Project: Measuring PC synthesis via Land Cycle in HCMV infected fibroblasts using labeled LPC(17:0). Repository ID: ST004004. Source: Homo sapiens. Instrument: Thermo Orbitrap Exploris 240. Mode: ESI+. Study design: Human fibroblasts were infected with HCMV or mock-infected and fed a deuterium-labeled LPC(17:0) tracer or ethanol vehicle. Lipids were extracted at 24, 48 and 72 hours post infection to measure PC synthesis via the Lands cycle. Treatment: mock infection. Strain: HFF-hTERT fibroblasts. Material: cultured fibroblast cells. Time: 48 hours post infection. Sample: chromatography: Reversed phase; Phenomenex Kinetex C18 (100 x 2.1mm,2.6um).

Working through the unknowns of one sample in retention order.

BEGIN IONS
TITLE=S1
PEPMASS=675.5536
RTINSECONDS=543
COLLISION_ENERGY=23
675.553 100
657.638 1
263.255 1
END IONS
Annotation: Ion formula probably C40H76NaO6+. Another ion of the same compound would help confirm this.

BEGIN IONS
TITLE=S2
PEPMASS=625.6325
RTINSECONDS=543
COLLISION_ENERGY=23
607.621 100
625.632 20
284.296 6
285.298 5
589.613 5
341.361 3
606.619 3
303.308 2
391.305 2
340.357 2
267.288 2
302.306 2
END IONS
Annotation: Composition C40H82NO3+; not identified further. The selected precursor is its M+1 isotope peak.

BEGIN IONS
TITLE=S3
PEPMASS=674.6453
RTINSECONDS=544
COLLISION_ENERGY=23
262.253 100 C18H32N+
656.634 60 C44H82NO2+
264.269 57 C18H34N+
638.623 24 C44H80NO+
133.086 23
89.060 17
151.864 15
502.677 13
200.165 13 C11H22NO2+
122.838 13
435.150 11
END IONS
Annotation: Tentatively the lipid Cer 44:3;O2 (C44H83NO3, [M+H]+). Confidence 0.60.

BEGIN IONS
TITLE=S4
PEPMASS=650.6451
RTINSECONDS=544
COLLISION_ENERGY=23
632.633 100 C42H82NO2+
650.643 16 C42H84NO3+ (precursor)
284.295 10 C18H38NO+
302.305 5 C18H40NO2+
614.623 5 C42H80NO+
633.636 3
266.284 3
366.373 2
END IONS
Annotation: Tentatively the lipid Cer 42:1;O2 (C42H83NO3, [M+H]+). Confidence 0.66.

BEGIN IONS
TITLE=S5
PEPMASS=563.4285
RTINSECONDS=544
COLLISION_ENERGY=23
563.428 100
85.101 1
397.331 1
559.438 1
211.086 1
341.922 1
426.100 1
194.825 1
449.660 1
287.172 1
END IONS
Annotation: Ion formula probably C32H60NaO6+. A better scan would help confirm this.

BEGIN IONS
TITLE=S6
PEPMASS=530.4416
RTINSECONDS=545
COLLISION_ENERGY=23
266.175 100 C15H24NO3+
369.300 92 C22H41O4+
125.835 46
162.017 45
71.049 39 C4H7O+
END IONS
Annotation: Ion formula probably C30H60NO6+. Confidence 0.89.

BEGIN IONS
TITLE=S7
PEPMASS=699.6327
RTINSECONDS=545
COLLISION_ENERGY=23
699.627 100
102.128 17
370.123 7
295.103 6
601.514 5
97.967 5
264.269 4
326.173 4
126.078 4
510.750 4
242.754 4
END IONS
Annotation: Ion formula probably C42H84NO6+. The selected precursor is its M+1 isotope peak.

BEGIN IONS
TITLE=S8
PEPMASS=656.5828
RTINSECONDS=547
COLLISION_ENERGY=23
262.253 100 C18H32N+
264.269 97 C18H34N+
638.624 44
290.285 41 C20H36N+
250.253 13 C17H32N+
282.280 12 C18H36NO+
439.378 12 C27H51O4+
280.263 11 C18H34NO+
384.815 11
314.921 11
500.558 10
350.360 10
486.026 10
106.144 10
268.882 10
258.133 10 C12H20NO5+
548.137 10
440.396 9
END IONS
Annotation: Composition C39H78NO6+; not identified further. Likely class: Glycerolipids. A better scan would help confirm this. Confidence 0.98.

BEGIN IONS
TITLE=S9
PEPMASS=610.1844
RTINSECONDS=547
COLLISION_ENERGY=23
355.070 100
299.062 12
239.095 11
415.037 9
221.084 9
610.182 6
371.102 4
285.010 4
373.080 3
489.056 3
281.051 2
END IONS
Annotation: Reads as siloxane background ion. Confidence 0.95.

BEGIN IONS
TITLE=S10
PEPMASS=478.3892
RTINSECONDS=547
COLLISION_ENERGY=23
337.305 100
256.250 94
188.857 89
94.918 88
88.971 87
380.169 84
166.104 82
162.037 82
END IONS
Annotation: Ion formula probably C29H52NO4+. A better scan would help confirm this. Much of the strong signal is not assigned to this ion.

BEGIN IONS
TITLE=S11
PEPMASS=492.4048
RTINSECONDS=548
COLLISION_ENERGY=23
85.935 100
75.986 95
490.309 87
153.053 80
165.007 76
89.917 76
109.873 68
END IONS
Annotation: Ion formula probably C30H54NO4+. A better scan would help confirm this. Much of the strong signal is not assigned to this ion.

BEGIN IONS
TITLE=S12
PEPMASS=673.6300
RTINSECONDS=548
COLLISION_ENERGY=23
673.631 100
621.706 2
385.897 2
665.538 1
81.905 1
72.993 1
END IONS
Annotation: Reads as inorganic or metal-containing ion. Confidence 0.65.

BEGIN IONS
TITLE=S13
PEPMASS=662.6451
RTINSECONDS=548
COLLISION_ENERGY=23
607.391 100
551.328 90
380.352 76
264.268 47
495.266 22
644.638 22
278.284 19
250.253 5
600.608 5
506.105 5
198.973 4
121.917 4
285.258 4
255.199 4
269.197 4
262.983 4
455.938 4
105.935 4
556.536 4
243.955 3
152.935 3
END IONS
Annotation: Ion formula probably C43H84NO3+. Much of the strong signal is not assigned to this ion.

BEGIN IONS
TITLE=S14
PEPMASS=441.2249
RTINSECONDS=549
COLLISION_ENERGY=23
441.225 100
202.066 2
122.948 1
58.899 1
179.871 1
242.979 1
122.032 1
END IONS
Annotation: Ion formula probably C24H34NaO6+. Another ion of the same compound would help confirm this.

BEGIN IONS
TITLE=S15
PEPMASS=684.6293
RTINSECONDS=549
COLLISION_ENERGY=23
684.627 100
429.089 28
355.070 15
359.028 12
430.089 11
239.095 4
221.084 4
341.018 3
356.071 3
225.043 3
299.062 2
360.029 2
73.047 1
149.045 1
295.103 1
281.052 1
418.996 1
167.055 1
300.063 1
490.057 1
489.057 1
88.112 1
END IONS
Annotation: Reads as siloxane background ion. Confidence 0.95. The spectrum may be mixed.

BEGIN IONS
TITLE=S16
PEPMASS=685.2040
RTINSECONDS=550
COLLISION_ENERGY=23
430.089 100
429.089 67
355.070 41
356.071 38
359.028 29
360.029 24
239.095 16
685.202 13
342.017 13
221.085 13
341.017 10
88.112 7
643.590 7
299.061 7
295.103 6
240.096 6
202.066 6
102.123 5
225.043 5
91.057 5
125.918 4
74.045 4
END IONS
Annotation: Reads as siloxane background ion. Confidence 0.95. The spectrum may be mixed.

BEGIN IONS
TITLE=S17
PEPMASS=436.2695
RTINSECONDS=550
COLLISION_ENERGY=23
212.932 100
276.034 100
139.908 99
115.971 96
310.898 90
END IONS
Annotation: Ion formula probably C24H38NO6+. A better scan would help confirm this. Much of the strong signal is not assigned to this ion.

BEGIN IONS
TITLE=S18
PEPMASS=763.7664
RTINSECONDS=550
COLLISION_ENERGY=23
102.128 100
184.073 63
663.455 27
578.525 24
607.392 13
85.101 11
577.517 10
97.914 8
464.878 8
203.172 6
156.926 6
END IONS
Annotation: Not annotated.

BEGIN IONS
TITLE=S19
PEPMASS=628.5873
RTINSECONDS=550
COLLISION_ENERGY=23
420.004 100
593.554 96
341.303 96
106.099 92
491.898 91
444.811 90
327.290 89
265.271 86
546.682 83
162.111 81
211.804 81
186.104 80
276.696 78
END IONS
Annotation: Ion formula probably C38H78NO5+.

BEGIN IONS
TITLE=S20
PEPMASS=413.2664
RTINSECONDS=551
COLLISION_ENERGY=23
413.266 100 C24H38NaO4+ (precursor)
301.141 10 C16H22NaO4+
189.016 1 C8H6NaO4+
373.772 1
180.898 1
262.318 1
244.031 1
64.934 1
218.774 1
186.040 1
334.194 1
101.942 1
END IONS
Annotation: [M+Na]+ of C24H38O4; a weak lead is Dioctyl Phthalate, CCCCCCCCOC(=O)c1ccccc1C(=O)OCCCCCCCC or something close to it. Confidence 0.53.
Possible structures for C24H38O4 [M+Na]+ (probability): Dioctyl Phthalate, CCCCCCCCOC(=O)c1ccccc1C(=O)OCCCCCCCC 0.53; Diisooctyl phthalate, CC(C)CCCCCOC(=O)c1ccccc1C(=O)OCCCCCC(C)C 0.15; other 0.32

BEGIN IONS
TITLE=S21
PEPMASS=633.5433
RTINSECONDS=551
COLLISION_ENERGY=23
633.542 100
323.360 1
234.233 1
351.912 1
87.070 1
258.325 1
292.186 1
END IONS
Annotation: Ion formula probably C38H74NaO5+. Another ion of the same compound would help confirm this.

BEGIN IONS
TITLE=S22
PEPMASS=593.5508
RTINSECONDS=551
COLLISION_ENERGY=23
593.549 100 C38H73O4+ (precursor)
253.252 2 C17H33O+
71.085 2 C5H11+
267.268 2 C18H35O+
97.101 2 C7H13+
95.085 2 C7H11+
83.085 2 C6H11+
85.101 2 C6H13+
327.336 1
81.070 1 C6H9+
123.117 1 C9H15+
137.132 1 C10H17+
109.101 1 C8H13+
309.326 1
111.117 1 C8H15+
467.240 1
232.998 1
440.068 1
108.844 1
END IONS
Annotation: Ion formula probably C38H73O4+. Confidence 0.61.
